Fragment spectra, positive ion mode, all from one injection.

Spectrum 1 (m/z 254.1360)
over 20%: 140.1053 [C8H14NO+] / 167.0689 [C9H11O3+ (C4H9NO lost)]
5 to 20%: 100.0745 [C5H10NO+] / 101.0211 [C4H5O3+] / 108.0440 [C6H6NO+] / 108.0796 [C7H10N+] / 110.0931 / 111.0420 [C6H7O2+] / 120.0784 [C8H10N+] / 121.0641 [C8H9O+] / 122.0565 / 126.0876 / 136.1110 [C9H14N+] / 138.0914 [C8H12NO+] / 141.1072 / 144.0773 / 144.1022 / 148.0744 [C9H10NO+] / 152.0700 [C8H10NO2+] / 176.0677 [C10H10NO2+ (C3H10O2 lost)] / 176.1040 [C11H14NO+ (C2H6O3 lost)] / 178.0843 [C10H12NO2+ (C3H8O2 lost)] / 188.0679 [C11H10NO2+ (C2H10O2 lost)] / 194.0793 [C10H12NO3+ (C3H8O lost)] / 196.0953 [C10H14NO3+ (C3H6O lost)] / 218.1091 / 236.1261 [C13H18NO3+ (H2O lost)] / 254.1376 [precursor]
Interpretation: Tentative composition C13H20NO4+. Retention time: 0.7 min.

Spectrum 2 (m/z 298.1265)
over 20%: 150.0889 [C9H12NO+] / 176.0684 [C10H10NO2+] / 194.0785 [C10H12NO3+]
5 to 20%: 87.0433 [C4H7O2+] / 110.0601 [C6H8NO+] / 122.0578 [C7H8NO+] / 123.0418 [C7H7O2+] / 124.0376 [C6H6NO2+] / 127.0416 / 136.0358 / 136.0716 / 139.0403 / 146.0561 / 151.0901 / 152.0305 / 160.0357 / 166.0469 [C8H8NO3+] / 166.0821 / 177.0987 / 195.0816 / 198.1107 [C10H16NO3+] / 204.0656 [C11H10NO3+ (C3H10O3 lost)] / 232.1322 / 241.1516 / 262.1053 [C14H16NO4+ (2 H2O lost)] / 280.1162 [C14H18NO5+ (H2O lost)] / 296.1493 / 298.1302
Interpretation: Ion C14H20NO6+, likely [M+H]+ of C14H19NO6; structure open. Retention time: 0.8 min.

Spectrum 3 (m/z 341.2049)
over 20%: 136.0742 [C8H10NO+] / 178.1200 [C11H16NO+] / 216.1210 [C10H18NO4+] / 238.1402 [C13H20NO3+] / 258.1319 [C12H20NO5+ (C5H9N lost)] / 323.1949 [C17H27N2O4+ (H2O lost)] / 341.2048 [precursor]
5 to 20%: 84.0803 [C5H10N+] / 100.0736 [C5H10NO+] / 121.0846 [C5H13O3+] / 124.0743 [C7H10NO+] / 126.0896 [C7H12NO+] / 134.0941 [C9H12N+] / 135.1019 [C6H15O3+] / 138.0901 [C8H12NO+] / 148.1089 [C10H14N+] / 152.0678 [C8H10NO2+] / 176.1014 / 179.1223 / 180.1363 [C11H18NO+] / 198.1068 / 236.1242 [C13H18NO3+] / 240.1210 [C12H18NO4+] / 250.1418 [C14H20NO3+ (C3H9NO2 lost)] / 254.1356 [C13H20NO4+ (C4H9NO lost)] / 256.1533 [C13H22NO4+ (C4H7NO lost)] / 268.1524 [C14H22NO4+ (C3H7NO lost)] / 272.1446 [C13H22NO5+ (C4H7N lost)]
Interpretation: Ion C17H29N2O5+, likely [M+H]+ of C17H28N2O5; structure open. Retention time: 0.9 min.

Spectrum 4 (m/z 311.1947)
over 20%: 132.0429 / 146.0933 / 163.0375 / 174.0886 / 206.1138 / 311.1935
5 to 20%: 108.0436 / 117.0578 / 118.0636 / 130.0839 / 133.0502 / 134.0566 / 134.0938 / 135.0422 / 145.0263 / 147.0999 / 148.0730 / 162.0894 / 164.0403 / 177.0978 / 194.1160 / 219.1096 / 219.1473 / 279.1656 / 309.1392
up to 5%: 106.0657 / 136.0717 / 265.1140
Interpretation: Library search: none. Tentative formulas, best first: C16H27N2O4+ (95% of fragment height). Losses from the precursor: CH4O to 279.1656. Retention time: 1.0 min.

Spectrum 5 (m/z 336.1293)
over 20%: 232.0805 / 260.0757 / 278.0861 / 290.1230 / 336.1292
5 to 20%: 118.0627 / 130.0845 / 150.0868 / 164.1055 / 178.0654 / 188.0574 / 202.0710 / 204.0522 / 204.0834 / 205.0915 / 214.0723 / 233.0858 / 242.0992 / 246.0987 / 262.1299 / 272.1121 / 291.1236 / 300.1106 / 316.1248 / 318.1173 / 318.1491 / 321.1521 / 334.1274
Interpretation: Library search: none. No formula scored well. Losses from the precursor: CH2O2 to 290.1230, C2H2O3 to 262.1299. Retention time: 1.0 min.

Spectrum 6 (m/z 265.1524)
over 20%: 117.0311 [C8H5O+] / 132.0787 [C9H10N+] / 145.0258 [C9H5O2+] / 149.0573 [C9H9O2+] / 177.0526 [C10H9O3+ feruloyl acylium] / 178.0836 [C10H12NO2+ (C4H9NO lost)] / 265.1534 [precursor]
5 to 20%: 89.0364 [C7H5+] / 146.0287 / 148.0732 [C9H10NO+] / 160.0751 [C10H10NO+] / 161.1067 [C10H13N2+] / 162.1151 / 163.0358 [C9H7O3+ caffeoyl acylium] / 178.0540 / 205.0923 / 207.0648 / 217.1298 [C13H17N2O+ (CH4O2 lost)] / 235.1412 [C13H19N2O2+ (CH2O lost)]
up to 5%: 134.0328
Interpretation: [M+H]+ of C14H20N2O3, probably Feruloylputrescine, COc1cc(C=CC(=O)NCCCCN)ccc1O. Class: Cinnamic acids and derivatives. Retention time: 1.2 min.
Ranked candidates for C14H20N2O3 [M+H]+: Feruloylputrescine, COc1cc(C=CC(=O)NCCCCN)ccc1O 0.80; something else 0.20

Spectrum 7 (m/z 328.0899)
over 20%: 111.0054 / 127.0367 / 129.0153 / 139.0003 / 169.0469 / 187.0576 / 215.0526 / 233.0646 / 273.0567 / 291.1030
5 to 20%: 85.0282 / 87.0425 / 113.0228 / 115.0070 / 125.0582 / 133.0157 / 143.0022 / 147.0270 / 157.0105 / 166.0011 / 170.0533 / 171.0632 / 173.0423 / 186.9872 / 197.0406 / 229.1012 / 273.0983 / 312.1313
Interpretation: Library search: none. No formula scored well. Low-mass fragments fit 113.0228 C5H5O3+, 87.0425 C4H7O2+, 85.0282 C4H5O2+. Retention time: 1.4 min.

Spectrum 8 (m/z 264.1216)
over 20%: 121.0263 [C7H5O2+]
5 to 20%: 91.0519 [C7H7+] / 108.0420 [C6H6NO+] / 108.0787 [C7H10N+] / 126.0889 [C7H12NO+] / 160.0731 [C10H10NO+] / 177.0528 [C10H9O3+ (C4H9NO lost)] / 206.0767 [C11H12NO3+ (C3H6O lost)] / 246.1693 / 264.1195 [precursor]
up to 5%: 111.0399 / 122.0315 / 151.0749 [C9H11O2+]
Interpretation: Ion C14H18NO4+, likely [M+H]+ of C14H17NO4; structure open. Retention time: 1.4 min.

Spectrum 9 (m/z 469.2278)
over 20%: 177.0523 [C10H9O3+] / 290.1430 / 307.1733 [C15H23N4O3+] / 469.2280 [precursor]
5 to 20%: 145.0272 [C9H5O2+] / 149.0574 [C9H9O2+] / 178.0553 / 198.1106 [C10H16NO3+] / 216.1205 [C10H18NO4+] / 247.1422 [C14H19N2O2+] / 265.1513 [C14H21N2O3+] / 272.1223 / 307.0903 / 308.1732 [C19H22N3O+] / 467.1982
up to 5%: 248.1286 / 309.1061 / 450.2061
Interpretation: Ion C21H33N4O8+, likely [M+H]+ of C21H32N4O8; structure open. Retention time: 1.5 min.

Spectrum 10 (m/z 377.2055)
over 20%: 144.0777 [C10H10N+] / 198.1106 [C10H16NO3+] / 202.1191 [C13H16NO+] / 214.1205 [C14H16NO+] / 218.0636 / 232.1306 [C14H18NO2+] / 236.1261 [C13H18NO3+] / 250.1405 [C14H20NO3+] / 294.1319 [C15H20NO5+ (C5H9N lost)] / 308.1478 [C16H22NO5+ (C4H7N lost)] / 359.1942 [C20H27N2O4+ (H2O lost)] / 377.2045 [precursor]
5 to 20%: 115.0349 / 124.0731 [C7H10NO+] / 140.0686 [C7H10NO2+] / 148.0751 [C9H10NO+] / 172.0587 [C7H10NO4+] / 174.0884 [C11H12NO+] / 180.0979 / 188.1044 [C12H14NO+] / 220.1314 [C13H18NO2+] / 233.1337 / 234.1446 [C14H20NO2+] / 238.1444 / 290.1354 [C16H20NO4+ (C4H9NO lost)] / 295.1344 / 360.1956 / 375.1265
Interpretation: Ion C20H29N2O5+, likely [M+H]+ of C20H28N2O5; structure open. Retention time: 2.1 min.

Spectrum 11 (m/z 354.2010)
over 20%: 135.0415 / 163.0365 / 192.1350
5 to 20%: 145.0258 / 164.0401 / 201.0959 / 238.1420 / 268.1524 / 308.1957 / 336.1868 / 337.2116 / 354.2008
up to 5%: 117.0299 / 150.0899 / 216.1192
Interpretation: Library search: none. Tentative formulas, best first: C17H28N3O5+ (90% of fragment height). The first would be C17H27N3O5 as [M+H]+. Assuming C17H28N3O5+: assigned ions: 336.1868 C17H26N3O4+, 308.1957 C16H26N3O3+, 268.1524 C14H22NO4+, 238.1420 C13H20NO3+, 216.1192 C10H18NO4+, 192.1350 C12H18NO+, 163.0365 C9H7O3+, 150.0899 C9H12NO+, 145.0258 C9H5O2+, 117.0299 C3H5N2O3+. Losses from the precursor: H2O to 336.1868. Retention time: 2.3 min.

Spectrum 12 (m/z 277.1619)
over 20%: 128.0683 [C6H10NO2+] / 134.0930 / 145.0254 / 147.0414 [C9H7O2+] / 177.0515 / 221.0784
5 to 20%: 100.0748 [C5H10NO+] / 117.0331 [C8H5O+] / 119.0478 [C8H7O+] / 134.0337 [C6H4N3O+] / 135.0988 / 146.0281 / 149.0605 / 169.0147 / 174.1266 [C12H16N+] / 186.1272 [C13H16N+ (CH5N3O2 lost)] / 203.1522 [C13H19N2+ (CH2N2O2 lost)] / 205.0978 / 206.0554 / 218.1148 [C13H16NO2+ (CH5N3 lost)] / 231.1472 / 232.1308
up to 5%: 114.0991 / 148.0453 / 151.0052 / 183.0296 / 201.0425 / 205.0309
Interpretation: Ion formula C14H21N4O2+; adduct and structure open. Class: Cinnamic acids and derivatives. A better scan would help confirm this. Retention time: 2.9 min.

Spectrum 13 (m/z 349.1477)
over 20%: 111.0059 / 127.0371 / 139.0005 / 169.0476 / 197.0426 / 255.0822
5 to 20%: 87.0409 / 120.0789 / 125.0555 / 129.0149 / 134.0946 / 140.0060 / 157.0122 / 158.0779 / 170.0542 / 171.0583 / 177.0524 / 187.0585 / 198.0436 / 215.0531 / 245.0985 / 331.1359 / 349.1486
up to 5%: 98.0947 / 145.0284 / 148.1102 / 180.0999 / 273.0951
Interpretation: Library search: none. Tentative formulas, best first: C16H21N4O5+ (94% of fragment height). Retention time: 3.2 min.

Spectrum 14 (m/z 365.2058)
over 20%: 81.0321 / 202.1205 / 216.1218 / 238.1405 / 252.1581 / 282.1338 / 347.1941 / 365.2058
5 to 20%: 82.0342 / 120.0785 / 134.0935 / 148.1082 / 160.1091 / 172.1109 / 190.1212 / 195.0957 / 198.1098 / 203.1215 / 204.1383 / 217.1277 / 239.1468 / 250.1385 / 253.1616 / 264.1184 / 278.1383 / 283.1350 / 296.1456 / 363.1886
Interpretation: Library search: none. Tentative formulas, best first: C19H29N2O5+ (89% of fragment height). The first would be C19H28N2O5 as [M+H]+. Assuming C19H29N2O5+: assigned ions: 347.1941 C19H27N2O4+, 296.1456 C15H22NO5+, 264.1184 C14H18NO4+, 252.1581 C14H22NO3+, 250.1385 C14H20NO3+, 238.1405 C13H20NO3+, 216.1218 C10H18NO4+, 204.1383 C13H18NO+, 202.1205 C13H16NO+, 198.1098 C10H16NO3+, 195.0957 C6H15N2O5+, 190.1212 C12H16NO+, 172.1109 C12H14N+, 160.1091 C11H14N+, 134.0935 C9H12N+, 120.0785 C8H10N+, 81.0321 C5H5O+. Losses from the precursor: H2O to 347.1941. Retention time: 3.3 min.

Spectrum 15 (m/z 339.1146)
over 20%: 191.0786 [C10H11N2O2+]
5 to 20%: 120.0765 / 132.0788 [C9H10N+] / 145.0241 [C4H5N2O4+] / 147.0880 / 173.0684 [C10H9N2O+] / 175.0363 [C10H7O3+] / 175.0851 [C10H11N2O+] / 177.0532 [C10H9O3+] / 192.0812 / 205.0920 / 207.0638 [C11H11O4+] / 233.0876 [C12H13N2O3+] / 275.0934 / 321.1091
up to 5%: 117.0303 / 163.0345 [C4H7N2O5+] / 204.0984 [C12H14NO2+] / 337.1770
Interpretation: Tentative composition C15H19N2O7+. A better scan would help confirm this. Retention time: 3.3 min.

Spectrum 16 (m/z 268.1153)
over 20%: 134.0578 [C8H8NO+] / 146.0933 [C10H12N+] / 178.0465 [C9H8NO3+ (C4H10O2 lost)] / 206.0795 [C11H12NO3+ (C2H6O2 lost)] / 211.0831 / 268.1126 [precursor]
5 to 20%: 93.0698 [C7H9+] / 108.0787 [C7H10N+] / 132.0791 [C9H10N+] / 145.0263 [C9H5O2+] / 151.0721 [C9H11O2+] / 152.0693 [C8H10NO2+] / 160.0364 / 166.0495 [C8H8NO3+] / 167.0598 / 172.0735 [C11H10NO+ (C2H8O4 lost)] / 176.0693 [C10H10NO2+ (C3H8O3 lost)] / 183.0544 / 185.0709 / 188.0682 [C11H10NO2+ (C2H8O3 lost)] / 190.0846 [C11H12NO2+ (C2H6O3 lost)] / 207.0841 / 221.1041 / 222.0973 / 223.0845 / 249.0997 / 250.1043 [C13H16NO4+ (H2O lost)] / 251.1104
Interpretation: Tentative composition C13H18NO5+. A better scan would help confirm this. Retention time: 3.4 min.

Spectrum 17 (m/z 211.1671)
over 20%: 95.0476 [C6H7O+] / 109.0985 [C8H13+] / 137.0943 [C9H13O+ (C4H10O lost)]
5 to 20%: 67.0540 [C5H7+] / 81.0680 [C6H9+] / 91.0546 [C7H7+] / 95.0837 [C7H11+] / 99.0405 / 107.0835 [C8H11+] / 119.0836 / 138.0970 / 155.1048 [C9H15O2+ (C4H8 lost)] / 211.1654 [precursor]
Interpretation: Ion C13H23O2+, likely [M+H]+ of C13H22O2; structure open. Retention time: 3.6 min.

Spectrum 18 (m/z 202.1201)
over 20%: 174.0888 [C11H12NO+ (C2H4 lost)]
5 to 20%: 131.0709 / 145.0860 / 146.0922 / 159.0654 / 173.0817 / 175.0925 / 202.1201 [precursor]
Interpretation: Tentatively 6-ethoxy-2,4-dimethylquinoline, CCOc1ccc2nc(C)cc(C)c2c1 or a related isomer (C13H15NO, [M+H]+). Class: Quinolines and derivatives. Retention time: 3.8 min.
Ranked candidates for C13H15NO [M+H]+: 6-ethoxy-2,4-dimethylquinoline, CCOc1ccc2nc(C)cc(C)c2c1 0.46; something else 0.54

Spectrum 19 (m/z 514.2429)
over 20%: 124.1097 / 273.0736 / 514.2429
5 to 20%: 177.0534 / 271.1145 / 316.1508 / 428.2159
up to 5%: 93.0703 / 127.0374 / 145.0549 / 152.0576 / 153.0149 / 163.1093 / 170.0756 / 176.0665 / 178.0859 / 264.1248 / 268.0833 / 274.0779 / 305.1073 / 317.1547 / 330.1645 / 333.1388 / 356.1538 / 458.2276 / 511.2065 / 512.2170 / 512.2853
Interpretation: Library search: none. Tentative formulas, best first: C28H36NO8+ (86% of fragment height). Low-mass fragments fit 93.0703 C7H9+. Retention time: 3.8 min.

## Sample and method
Source given for the study: food metagenome
Acquired on: maXis
Sample: method: C18 reverse phase UHPLC, ESI positive, Bruker maXis impact HD; setting: solid material, frozen; food category: food_source_plant; material: paprika_ground; extract: ethanol-water (19:1)
Study: GFOP - Food - Beverage - Data set 1
Accession: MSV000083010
